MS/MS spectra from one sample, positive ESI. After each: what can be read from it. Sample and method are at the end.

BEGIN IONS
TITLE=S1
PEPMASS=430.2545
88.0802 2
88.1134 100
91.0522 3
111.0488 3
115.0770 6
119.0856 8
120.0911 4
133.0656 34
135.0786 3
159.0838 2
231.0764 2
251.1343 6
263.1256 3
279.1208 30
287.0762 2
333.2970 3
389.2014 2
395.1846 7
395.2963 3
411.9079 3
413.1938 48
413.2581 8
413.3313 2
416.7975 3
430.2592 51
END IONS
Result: Fragments with one fitting formula: 115.0770 C6H11O2+, 88.1134 C5H14N+. Retention 59 s.

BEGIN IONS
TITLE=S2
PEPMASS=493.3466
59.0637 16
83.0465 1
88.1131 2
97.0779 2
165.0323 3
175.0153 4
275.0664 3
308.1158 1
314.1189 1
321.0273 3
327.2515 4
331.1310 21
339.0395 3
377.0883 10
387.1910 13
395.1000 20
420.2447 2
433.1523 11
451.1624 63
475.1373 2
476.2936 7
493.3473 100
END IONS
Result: Composition C24H49N2O8+; not identified further. This ion alone may not settle the call. Retention 54 s.

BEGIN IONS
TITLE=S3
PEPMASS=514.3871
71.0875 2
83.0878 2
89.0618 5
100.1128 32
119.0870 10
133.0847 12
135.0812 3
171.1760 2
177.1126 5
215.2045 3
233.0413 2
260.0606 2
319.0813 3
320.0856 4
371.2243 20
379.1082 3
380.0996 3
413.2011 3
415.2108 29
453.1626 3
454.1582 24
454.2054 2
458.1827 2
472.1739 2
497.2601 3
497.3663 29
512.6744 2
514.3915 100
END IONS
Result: Fragments with one fitting formula: 171.1760 C11H23O+, 100.1128 C6H14N+. Retention 54 s.

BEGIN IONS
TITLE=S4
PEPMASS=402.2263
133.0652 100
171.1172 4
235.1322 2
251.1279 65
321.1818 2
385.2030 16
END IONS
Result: Fragment formulas: 385.2030 C23H29O5+, 251.1279 C14H19O4+, 133.0652 C9H9O+. Tentative composition C23H32NO5+. (p = 0.67). Retention 55 s.

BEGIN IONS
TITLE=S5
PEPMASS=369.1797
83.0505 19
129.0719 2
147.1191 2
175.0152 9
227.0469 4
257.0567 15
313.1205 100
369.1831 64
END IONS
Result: Fragments: 313.1205 C17H17N2O4+, 257.0567 C13H9N2O4+, 83.0505 C5H7O+. Tentative composition C21H25N2O4+. (p = 0.73). Retention 47 s.

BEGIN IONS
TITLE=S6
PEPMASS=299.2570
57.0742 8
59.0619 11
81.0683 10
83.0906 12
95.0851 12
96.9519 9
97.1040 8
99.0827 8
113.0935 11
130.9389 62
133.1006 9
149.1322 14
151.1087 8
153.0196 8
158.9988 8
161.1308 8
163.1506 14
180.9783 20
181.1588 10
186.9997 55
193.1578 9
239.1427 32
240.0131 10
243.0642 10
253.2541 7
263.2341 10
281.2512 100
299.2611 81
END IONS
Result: Assigned ions: 149.1322 C11H17+, 95.0851 C7H11+. Tentative composition C18H35O3+. Much of the strong signal is not assigned to this ion. Retention 57 s.

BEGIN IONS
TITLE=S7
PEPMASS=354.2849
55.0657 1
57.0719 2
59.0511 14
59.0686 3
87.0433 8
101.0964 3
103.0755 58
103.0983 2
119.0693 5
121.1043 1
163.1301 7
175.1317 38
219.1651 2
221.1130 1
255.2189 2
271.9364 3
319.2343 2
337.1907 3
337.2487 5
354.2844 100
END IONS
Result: Fragment formulas: 175.1317 C9H19O3+, 103.0755 C5H11O2+. [M+NH4]+ of C17H36O6; best candidate, uncertain: CCCCOCCOCCOCOCCOCCOCCCC. Class: Organooxygen compounds. (p = 0.60). Retention 50 s.
Chance of each structure for C17H36O6 [M+NH4]+: 60% CCCCOCCOCCOCOCCOCCOCCCC | 40% other

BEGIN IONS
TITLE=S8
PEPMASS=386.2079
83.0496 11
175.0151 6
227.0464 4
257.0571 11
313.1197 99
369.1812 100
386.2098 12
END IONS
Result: Fragments: 369.1812 C19H30O5P+, 313.1197 C15H22O5P+, 257.0571 C11H14O5P+. Tentative composition C19H33NO5P+. (p = 0.57). Retention 50 s.

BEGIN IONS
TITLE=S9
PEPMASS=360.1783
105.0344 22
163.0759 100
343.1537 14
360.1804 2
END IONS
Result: Tentatively Di(propylene glycol) dibenzoate, CC(COCC(C)OC(=O)c1ccccc1)OC(=O)c1ccccc1 or a related isomer (C20H22O5, [M+NH4]+). (p = 0.58). Retention 58 s.
Chance of each structure for C20H22O5 [M+NH4]+: 40% Di(propylene glycol) dibenzoate, CC(COCC(C)OC(=O)c1ccccc1)OC(=O)c1ccccc1 | 8% 3-(3-benzoyloxypropoxy)propyl benzoate, O=C(OCCCOCCCOC(=O)c1ccccc1)c1ccccc1 | 4% 2-(2-benzoyloxypropoxy)propyl benzoate, CC(COC(=O)c1ccccc1)OCC(C)OC(=O)c1ccccc1 | 3% 2-(1-benzoyloxypropan-2-yloxy)propyl benzoate, CC(COC(=O)c1ccccc1)OC(C)COC(=O)c1ccccc1 | 45% other

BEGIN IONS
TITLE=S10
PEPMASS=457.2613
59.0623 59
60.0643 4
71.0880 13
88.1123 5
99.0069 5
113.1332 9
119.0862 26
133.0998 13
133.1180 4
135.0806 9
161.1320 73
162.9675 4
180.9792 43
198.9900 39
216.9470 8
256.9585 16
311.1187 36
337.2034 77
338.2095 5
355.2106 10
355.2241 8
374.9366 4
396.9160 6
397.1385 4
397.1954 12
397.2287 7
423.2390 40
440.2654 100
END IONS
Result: Fragments with one fitting formula: 119.0862 C9H11+, 113.1332 C8H17+. Retention 62 s.

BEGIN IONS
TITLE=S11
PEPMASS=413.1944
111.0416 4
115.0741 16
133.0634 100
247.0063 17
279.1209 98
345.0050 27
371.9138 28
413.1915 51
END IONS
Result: Likely formula C24H28O6 ([M+H]+, ion C24H29O6+). This scan alone may not settle the call. (p = 0.76). Retention 56 s.

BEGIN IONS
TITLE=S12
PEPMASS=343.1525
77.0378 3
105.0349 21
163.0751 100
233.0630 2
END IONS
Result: Peaks explained: 163.0751 C10H11O2+, 105.0349 C7H5O+. [M+H]+ of C20H22O5; best candidate, uncertain: Di(propylene glycol) dibenzoate, CC(COCC(C)OC(=O)c1ccccc1)OC(=O)c1ccccc1. (p = 0.69). Retention 58 s.
Chance of each structure for C20H22O5 [M+H]+: 69% Di(propylene glycol) dibenzoate, CC(COCC(C)OC(=O)c1ccccc1)OC(=O)c1ccccc1 | 9% 2-(2-benzoyloxypropoxy)propyl benzoate, CC(COC(=O)c1ccccc1)OCC(C)OC(=O)c1ccccc1 | 8% 3-(3-benzoyloxypropoxy)propyl benzoate, O=C(OCCCOCCCOC(=O)c1ccccc1)c1ccccc1 | 8% 2-(1-benzoyloxypropan-2-yloxy)propyl benzoate, CC(COC(=O)c1ccccc1)OC(C)COC(=O)c1ccccc1 | 6% other

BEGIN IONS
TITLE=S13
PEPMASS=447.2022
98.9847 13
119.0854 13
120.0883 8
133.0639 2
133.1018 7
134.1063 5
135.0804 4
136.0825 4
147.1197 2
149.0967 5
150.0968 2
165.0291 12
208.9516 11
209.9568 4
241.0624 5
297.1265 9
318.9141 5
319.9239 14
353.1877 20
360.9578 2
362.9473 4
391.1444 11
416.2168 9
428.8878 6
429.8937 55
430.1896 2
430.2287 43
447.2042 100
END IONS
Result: Tentative composition C24H31O8+. The call may need more than this one scan. Much of the strong signal is not assigned to this ion. Retention 49 s.

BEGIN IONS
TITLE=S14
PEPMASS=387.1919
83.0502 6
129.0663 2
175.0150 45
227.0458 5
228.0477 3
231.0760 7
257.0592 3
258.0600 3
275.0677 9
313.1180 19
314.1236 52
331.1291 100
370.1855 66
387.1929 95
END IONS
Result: Tentative composition C21H27N2O5+. This ion alone may not settle the call. (p = 0.67). Retention 48 s.

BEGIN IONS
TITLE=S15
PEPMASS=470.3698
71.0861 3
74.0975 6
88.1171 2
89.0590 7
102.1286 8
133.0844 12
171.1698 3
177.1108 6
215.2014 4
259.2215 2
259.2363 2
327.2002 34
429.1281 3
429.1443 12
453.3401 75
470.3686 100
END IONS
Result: Likely formula C23H48O8 ([M+NH4]+, ion C23H52NO8+). This scan alone may not settle the call. (p = 0.83). Retention 56 s.
Chance of each structure for C23H48O8 [M+NH4]+: 36% CCCCCCCCCOCCOCCOCCOCCOCCOCCOCCO | 64% other

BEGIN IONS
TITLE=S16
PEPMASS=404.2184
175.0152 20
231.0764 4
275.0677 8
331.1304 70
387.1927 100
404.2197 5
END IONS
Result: Candidate ion formulas, none certain: C21H30N3O5+ (96% of fragment height); C19H35NO6P+ (96% of fragment height). Under C21H30N3O5+: fragments: 387.1927 C21H27N2O5+, 331.1304 C17H19N2O5+. Neutral losses: NH3 to 387.1927. Retention 48 s.

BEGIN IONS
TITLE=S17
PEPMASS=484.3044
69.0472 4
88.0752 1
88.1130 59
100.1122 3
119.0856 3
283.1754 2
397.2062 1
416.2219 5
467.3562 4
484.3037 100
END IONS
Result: Candidate ion formulas, none certain: C29H42NO5+ (58% of fragment height). Fragments with one fitting formula: 88.1130 C5H14N+. Retention 53 s.

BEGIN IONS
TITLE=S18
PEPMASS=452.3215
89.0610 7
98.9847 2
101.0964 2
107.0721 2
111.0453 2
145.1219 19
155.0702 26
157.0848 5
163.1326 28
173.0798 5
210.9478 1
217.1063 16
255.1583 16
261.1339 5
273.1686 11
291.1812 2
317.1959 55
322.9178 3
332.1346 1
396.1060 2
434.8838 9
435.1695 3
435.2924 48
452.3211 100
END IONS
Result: Assigned ions: 435.2924 C22H43O8+, 163.1326 C8H19O3+. Composition C22H46NO8+; not identified further. (p = 0.98). Retention 53 s.

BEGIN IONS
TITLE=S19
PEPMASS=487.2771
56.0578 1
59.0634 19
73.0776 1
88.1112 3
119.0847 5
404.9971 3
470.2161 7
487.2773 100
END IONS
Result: Fragments with one fitting formula: 88.1112 C5H14N+, 73.0776 C3H9N2+. Retention 50 s.

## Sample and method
Sample origin: Homo sapiens
Run details: clinical group: retinal detachment; material: vitreous body; method: positive mode
Dataset: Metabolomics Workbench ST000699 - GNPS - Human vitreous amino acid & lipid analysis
